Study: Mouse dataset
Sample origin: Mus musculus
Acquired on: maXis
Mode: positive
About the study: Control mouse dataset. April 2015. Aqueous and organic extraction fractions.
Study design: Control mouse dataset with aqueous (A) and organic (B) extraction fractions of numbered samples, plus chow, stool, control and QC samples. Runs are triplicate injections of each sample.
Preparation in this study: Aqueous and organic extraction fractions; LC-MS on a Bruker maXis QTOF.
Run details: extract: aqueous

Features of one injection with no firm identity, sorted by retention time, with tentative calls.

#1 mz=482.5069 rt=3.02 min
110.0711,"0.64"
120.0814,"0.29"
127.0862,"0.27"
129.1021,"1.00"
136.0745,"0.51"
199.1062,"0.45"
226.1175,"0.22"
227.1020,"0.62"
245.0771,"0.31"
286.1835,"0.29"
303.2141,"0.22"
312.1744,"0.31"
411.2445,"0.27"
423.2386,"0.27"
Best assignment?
No formula scored well. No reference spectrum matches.

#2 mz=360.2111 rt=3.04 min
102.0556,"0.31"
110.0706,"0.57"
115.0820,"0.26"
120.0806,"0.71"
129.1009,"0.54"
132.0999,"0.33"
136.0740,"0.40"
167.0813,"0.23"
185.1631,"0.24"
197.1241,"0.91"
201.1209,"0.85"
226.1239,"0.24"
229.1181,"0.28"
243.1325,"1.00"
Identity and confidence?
Ion formula probably C16H30N3O6+. This scan alone may not settle the call.

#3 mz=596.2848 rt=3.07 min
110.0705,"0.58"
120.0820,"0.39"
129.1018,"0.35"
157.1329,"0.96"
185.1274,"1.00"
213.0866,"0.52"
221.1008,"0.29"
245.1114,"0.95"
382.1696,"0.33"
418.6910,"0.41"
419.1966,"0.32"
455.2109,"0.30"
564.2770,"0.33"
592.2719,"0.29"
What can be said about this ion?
By mass alone: 110.0705 C5H8N3+. Commonly read as 110.0705 (histidine immonium), though other structures fit. No formula scored well. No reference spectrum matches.

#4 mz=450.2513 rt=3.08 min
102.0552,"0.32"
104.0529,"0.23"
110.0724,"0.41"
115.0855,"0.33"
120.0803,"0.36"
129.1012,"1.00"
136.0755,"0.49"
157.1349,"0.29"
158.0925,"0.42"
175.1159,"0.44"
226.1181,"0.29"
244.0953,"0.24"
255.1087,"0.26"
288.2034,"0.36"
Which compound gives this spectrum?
By mass alone: 115.0855 C5H11N2O+, 102.0552 C4H8NO2+. No formula scored well. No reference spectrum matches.

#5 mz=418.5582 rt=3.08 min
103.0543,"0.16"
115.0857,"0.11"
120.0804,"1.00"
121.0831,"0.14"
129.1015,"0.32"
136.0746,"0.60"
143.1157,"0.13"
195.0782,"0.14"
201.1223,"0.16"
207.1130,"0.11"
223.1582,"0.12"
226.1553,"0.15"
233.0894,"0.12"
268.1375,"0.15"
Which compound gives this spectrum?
By mass alone: 115.0857 C5H11N2O+, 103.0543 C8H7+. No formula scored well. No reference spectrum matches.

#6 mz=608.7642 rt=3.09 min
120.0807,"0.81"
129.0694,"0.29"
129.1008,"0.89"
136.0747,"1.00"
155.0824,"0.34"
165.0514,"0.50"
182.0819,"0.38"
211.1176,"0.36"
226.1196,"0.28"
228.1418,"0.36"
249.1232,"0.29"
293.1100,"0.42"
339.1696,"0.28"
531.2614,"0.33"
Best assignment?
By mass alone: 129.0694 C10H9+. No formula scored well. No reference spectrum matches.

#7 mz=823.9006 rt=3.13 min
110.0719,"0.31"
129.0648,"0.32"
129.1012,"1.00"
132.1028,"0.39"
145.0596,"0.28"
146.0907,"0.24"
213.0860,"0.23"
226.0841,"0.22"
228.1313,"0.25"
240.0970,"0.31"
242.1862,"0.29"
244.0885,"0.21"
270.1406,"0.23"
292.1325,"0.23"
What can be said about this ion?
By mass alone: 145.0596 C5H9N2O3+, 132.1028 C6H14NO2+. No formula scored well. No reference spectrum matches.

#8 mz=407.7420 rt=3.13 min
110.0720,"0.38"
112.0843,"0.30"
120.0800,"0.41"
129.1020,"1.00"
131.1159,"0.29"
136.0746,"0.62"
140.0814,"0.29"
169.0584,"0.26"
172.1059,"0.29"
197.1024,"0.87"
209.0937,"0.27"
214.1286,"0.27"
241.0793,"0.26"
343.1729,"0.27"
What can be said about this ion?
No formula scored well. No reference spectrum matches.

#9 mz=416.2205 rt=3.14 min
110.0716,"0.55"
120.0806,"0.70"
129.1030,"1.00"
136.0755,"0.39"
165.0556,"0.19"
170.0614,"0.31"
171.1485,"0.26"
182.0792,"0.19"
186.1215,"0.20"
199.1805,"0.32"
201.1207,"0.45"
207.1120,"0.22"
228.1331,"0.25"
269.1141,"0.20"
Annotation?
No formula scored well. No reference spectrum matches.

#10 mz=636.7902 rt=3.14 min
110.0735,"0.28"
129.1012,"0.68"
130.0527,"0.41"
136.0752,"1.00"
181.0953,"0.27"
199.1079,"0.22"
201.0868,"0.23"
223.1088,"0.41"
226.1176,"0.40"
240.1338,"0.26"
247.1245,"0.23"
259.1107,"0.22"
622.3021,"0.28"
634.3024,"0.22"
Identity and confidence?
No formula scored well. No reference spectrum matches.

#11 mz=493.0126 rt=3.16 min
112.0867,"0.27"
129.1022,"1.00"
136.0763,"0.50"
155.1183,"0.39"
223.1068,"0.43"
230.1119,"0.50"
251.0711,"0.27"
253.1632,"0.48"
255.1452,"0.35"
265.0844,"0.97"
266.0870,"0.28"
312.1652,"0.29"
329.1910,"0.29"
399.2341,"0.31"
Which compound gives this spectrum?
By mass alone: 155.1183 C8H15N2O+, 136.0763 C8H10NO+. Commonly read as 136.0763 (tyrosine immonium), though other structures fit. No formula scored well. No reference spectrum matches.

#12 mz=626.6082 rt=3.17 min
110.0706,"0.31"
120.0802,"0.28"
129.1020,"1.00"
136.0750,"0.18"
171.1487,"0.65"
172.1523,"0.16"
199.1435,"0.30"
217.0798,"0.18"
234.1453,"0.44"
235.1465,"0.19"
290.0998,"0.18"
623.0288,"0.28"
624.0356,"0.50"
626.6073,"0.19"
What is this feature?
By mass alone: 110.0706 C5H8N3+. Commonly read as 110.0706 (histidine immonium), though other structures fit. No formula scored well. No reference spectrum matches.

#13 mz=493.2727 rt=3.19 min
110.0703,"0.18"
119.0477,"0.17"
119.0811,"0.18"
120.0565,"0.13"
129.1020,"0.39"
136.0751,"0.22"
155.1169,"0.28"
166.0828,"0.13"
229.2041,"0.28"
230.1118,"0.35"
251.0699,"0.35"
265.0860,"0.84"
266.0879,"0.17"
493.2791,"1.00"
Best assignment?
By mass alone: 119.0811 C4H11N2O2+, 110.0703 C5H8N3+. Commonly read as 110.0703 (histidine immonium), though other structures fit. No formula scored well. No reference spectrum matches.

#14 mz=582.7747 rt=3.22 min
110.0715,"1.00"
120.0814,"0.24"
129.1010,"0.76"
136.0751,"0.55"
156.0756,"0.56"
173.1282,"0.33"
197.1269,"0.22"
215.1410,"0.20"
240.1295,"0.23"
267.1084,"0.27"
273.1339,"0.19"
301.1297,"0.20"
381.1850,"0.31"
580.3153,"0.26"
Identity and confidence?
No formula scored well. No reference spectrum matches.

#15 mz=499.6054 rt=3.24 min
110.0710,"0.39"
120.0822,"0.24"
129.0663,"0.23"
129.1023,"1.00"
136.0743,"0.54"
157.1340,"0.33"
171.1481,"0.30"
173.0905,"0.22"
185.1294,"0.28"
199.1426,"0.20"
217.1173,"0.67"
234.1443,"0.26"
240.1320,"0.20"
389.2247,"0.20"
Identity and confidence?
By mass alone: 157.1340 C8H17N2O+. No formula scored well. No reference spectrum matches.

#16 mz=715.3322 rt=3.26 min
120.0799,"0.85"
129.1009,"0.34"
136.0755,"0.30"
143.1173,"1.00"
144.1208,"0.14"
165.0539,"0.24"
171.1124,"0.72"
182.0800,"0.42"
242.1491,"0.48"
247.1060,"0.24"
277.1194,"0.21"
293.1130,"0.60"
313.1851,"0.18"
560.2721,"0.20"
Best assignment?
No formula scored well. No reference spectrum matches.

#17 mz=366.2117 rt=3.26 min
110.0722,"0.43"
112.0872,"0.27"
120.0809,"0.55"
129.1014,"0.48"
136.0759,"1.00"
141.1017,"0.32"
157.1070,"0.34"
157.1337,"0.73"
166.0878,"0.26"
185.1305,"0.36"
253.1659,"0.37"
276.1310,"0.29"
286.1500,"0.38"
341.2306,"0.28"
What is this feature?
By mass alone: 157.1337 C8H17N2O+, 136.0759 C8H10NO+. Commonly read as 136.0759 (tyrosine immonium), though other structures fit. No formula scored well. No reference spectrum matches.

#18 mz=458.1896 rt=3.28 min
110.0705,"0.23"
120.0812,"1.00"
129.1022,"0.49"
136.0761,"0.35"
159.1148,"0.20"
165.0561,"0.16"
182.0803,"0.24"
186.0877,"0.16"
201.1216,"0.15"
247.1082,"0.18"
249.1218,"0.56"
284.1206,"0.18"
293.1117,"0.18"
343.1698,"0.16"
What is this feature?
By mass alone: 136.0761 C8H10NO+, 110.0705 C5H8N3+. Commonly read as 136.0761 (tyrosine immonium), 110.0705 (histidine immonium), though other structures fit. No formula scored well. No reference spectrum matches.

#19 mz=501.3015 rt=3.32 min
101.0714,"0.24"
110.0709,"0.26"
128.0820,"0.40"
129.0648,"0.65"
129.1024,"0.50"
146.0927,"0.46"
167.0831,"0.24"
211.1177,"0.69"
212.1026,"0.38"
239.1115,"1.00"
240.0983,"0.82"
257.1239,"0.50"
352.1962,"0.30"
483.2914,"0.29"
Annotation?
C22H41N6O7+; most likely C22H40N6O7 as [M+H]+. No structure assigned. Likely class: Polypeptides. Estimated probability 0.88.
Peak formulas, by exact mass: m/z 101.0714 C4H9N2O+; m/z 110.0709 C5H8N3+; m/z 128.0820 C5H10N3O+; m/z 129.0648 C5H9N2O2+; m/z 146.0927 C5H12N3O2+; m/z 212.1026 C9H14N3O3+; m/z 239.1115 C9H19O7+; m/z 240.0983 C10H14N3O4+; m/z 257.1239 C10H17N4O4+; m/z 352.1962 C16H26N5O4+; m/z 483.2914 C22H39N6O6+ (loss of H2O)

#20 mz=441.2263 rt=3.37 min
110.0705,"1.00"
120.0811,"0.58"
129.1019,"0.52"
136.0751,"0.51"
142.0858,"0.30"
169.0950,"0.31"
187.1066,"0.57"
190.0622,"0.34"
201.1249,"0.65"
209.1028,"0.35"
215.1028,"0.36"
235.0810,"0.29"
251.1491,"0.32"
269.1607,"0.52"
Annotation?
By mass alone: 110.0705 C5H8N3+. Commonly read as 110.0705 (histidine immonium), though other structures fit. No formula scored well. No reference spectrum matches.

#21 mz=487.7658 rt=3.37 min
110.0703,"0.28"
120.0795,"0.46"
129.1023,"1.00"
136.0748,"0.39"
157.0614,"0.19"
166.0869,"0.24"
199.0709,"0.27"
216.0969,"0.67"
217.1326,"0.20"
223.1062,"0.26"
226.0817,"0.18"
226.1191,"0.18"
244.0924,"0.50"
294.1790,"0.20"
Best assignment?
By mass alone: 166.0869 C9H12NO2+, 110.0703 C5H8N3+. Commonly read as 110.0703 (histidine immonium), though other structures fit. No formula scored well. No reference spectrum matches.

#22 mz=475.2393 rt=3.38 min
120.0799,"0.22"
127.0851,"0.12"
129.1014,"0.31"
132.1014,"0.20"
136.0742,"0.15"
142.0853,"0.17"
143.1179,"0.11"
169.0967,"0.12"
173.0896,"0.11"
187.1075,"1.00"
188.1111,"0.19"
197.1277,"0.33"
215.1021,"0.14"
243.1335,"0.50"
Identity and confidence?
No formula scored well. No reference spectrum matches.

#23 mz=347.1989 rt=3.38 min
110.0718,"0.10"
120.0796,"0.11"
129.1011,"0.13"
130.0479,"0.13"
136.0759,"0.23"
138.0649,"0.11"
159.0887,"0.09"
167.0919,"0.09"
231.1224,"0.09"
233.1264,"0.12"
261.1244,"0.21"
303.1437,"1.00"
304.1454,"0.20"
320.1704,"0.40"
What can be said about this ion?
By mass alone: 136.0759 C8H10NO+. Commonly read as 136.0759 (tyrosine immonium), though other structures fit. No formula scored well. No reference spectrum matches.

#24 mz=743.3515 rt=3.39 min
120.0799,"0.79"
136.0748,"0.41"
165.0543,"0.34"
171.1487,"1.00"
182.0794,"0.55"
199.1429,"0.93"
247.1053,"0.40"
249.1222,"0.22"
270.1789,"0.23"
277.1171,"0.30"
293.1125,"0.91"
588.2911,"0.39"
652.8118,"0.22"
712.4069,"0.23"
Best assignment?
No formula scored well. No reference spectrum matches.

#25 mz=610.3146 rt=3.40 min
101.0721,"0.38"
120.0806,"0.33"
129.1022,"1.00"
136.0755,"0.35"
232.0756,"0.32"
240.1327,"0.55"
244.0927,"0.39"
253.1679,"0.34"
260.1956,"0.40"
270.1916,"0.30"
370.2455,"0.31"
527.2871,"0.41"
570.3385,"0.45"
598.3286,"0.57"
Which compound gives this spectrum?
No formula scored well. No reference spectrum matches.

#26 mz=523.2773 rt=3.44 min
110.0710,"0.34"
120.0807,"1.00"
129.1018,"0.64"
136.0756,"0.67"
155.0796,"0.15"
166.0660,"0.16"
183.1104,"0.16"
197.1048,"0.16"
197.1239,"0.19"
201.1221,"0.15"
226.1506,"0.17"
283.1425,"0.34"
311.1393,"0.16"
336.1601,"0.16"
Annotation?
No formula scored well. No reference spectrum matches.

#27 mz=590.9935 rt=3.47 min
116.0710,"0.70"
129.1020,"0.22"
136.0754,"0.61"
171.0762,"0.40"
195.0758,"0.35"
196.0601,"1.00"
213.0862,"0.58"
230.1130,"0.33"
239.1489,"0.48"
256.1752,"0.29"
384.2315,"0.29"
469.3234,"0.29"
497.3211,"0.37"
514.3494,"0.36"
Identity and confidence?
By mass alone: 116.0710 C5H10NO2+. No formula scored well. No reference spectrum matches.

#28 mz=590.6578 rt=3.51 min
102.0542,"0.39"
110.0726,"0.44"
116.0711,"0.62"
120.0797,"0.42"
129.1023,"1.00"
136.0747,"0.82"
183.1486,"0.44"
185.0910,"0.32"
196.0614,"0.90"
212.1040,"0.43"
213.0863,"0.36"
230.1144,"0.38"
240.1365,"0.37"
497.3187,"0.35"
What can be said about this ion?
By mass alone: 116.0711 C5H10NO2+, 102.0542 C4H8NO2+. No formula scored well. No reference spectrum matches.

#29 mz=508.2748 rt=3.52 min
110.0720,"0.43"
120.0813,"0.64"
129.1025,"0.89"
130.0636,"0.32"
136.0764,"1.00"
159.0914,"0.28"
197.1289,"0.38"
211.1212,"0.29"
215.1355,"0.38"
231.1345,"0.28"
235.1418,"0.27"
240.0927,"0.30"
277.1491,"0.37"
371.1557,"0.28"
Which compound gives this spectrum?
By mass alone: 159.0914 C10H11N2+, 136.0764 C8H10NO+. Commonly read as 159.0914 (tryptophan immonium), 136.0764 (tyrosine immonium), though other structures fit. No formula scored well. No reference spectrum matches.
